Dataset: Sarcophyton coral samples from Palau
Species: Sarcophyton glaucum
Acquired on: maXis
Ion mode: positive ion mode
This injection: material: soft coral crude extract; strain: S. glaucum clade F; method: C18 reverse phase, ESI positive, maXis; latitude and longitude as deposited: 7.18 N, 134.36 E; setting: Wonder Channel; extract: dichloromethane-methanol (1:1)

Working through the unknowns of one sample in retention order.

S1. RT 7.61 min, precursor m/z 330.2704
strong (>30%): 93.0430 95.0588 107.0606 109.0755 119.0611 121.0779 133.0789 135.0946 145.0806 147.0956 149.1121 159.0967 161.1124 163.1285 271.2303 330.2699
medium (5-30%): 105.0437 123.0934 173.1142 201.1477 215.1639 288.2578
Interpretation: Fragments with one fitting formula: 109.0755 C6H9N2+, 107.0606 C6H7N2+. No confident formula. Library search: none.

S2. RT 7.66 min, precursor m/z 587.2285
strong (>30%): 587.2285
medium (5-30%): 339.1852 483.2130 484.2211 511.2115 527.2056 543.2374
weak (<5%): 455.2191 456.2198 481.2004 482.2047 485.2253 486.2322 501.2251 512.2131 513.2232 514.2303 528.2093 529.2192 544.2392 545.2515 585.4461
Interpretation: Losses from the precursor: CO2 to 543.2374, C2H4O2 to 527.2056. No confident formula. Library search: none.

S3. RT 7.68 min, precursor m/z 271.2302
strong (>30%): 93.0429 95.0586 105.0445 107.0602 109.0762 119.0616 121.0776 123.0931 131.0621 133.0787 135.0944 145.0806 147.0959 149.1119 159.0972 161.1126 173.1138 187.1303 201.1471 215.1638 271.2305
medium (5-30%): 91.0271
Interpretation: No confident formula. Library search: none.

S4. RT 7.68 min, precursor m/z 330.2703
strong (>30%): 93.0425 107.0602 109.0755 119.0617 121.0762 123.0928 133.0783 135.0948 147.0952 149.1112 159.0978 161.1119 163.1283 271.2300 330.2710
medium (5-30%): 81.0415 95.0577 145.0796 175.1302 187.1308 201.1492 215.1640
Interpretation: Fragments with one fitting formula: 121.0762 C7H9N2+, 109.0755 C6H9N2+, 107.0602 C6H7N2+. No confident formula. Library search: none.

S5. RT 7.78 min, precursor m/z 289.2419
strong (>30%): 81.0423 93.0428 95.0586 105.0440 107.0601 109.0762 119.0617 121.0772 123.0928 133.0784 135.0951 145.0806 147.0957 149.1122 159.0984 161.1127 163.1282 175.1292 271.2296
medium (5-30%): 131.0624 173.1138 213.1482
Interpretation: Losses from the precursor: H2O to 271.2296. No confident formula. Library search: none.

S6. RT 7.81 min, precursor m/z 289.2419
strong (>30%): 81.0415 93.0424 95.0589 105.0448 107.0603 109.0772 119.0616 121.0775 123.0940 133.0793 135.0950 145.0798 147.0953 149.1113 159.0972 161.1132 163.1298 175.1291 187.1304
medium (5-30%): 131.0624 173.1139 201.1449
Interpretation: No confident formula. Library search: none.

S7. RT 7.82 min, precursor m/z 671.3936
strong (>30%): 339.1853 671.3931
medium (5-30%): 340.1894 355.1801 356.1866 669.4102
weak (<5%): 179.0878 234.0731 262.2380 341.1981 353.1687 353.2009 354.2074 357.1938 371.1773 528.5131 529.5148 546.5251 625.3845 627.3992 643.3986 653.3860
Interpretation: No confident formula. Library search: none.

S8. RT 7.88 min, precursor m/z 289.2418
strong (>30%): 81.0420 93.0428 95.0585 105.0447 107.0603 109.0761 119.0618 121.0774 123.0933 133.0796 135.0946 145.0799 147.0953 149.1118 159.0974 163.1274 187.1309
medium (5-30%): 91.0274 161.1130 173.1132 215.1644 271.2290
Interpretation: No confident formula. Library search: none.

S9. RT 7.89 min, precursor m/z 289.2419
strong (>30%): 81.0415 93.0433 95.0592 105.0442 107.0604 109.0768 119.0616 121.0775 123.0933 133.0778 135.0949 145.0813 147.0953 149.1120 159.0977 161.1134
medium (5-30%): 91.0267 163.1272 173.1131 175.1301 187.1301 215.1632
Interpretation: No confident formula. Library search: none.

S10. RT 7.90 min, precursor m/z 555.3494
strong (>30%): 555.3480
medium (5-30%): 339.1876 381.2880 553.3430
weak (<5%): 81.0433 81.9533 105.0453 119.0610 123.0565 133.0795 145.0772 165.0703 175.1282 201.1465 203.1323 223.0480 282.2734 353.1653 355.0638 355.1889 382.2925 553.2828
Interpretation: Fragments with one fitting formula: 165.0703 C13H9+, 119.0610 C7H7N2+, 105.0453 C6H5N2+. No confident formula. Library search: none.

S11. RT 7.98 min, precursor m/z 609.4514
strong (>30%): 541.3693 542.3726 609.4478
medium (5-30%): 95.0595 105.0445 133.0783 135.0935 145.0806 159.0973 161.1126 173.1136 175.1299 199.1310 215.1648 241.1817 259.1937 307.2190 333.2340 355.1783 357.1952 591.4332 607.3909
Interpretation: Fragments with one fitting formula: 105.0445 C6H5N2+. No confident formula. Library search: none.

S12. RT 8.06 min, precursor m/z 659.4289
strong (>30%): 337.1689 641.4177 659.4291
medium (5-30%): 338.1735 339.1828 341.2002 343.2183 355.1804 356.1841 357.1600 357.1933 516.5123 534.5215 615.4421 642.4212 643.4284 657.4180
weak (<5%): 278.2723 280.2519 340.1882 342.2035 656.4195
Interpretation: Tentative composition C40H60NaO6+. This scan alone may not settle the call.

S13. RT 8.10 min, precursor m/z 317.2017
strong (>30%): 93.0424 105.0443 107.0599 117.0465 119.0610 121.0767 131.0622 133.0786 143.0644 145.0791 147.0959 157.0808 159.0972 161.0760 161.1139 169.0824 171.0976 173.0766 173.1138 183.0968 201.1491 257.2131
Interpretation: Fragments with one fitting formula: 119.0610 C7H7N2+, 107.0599 C6H7N2+, 105.0443 C6H5N2+. No confident formula. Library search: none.

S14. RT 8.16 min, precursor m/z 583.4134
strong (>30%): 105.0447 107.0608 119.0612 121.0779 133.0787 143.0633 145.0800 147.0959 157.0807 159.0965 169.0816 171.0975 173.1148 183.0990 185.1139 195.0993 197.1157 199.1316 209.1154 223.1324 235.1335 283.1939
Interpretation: Fragments with one fitting formula: 107.0608 C6H7N2+, 105.0447 C6H5N2+. No confident formula. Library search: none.

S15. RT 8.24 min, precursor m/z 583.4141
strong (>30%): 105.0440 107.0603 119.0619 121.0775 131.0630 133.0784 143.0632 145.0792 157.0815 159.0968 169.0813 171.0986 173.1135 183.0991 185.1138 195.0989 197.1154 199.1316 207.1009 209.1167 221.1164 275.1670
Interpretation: Fragments with one fitting formula: 107.0603 C6H7N2+. No confident formula. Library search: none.
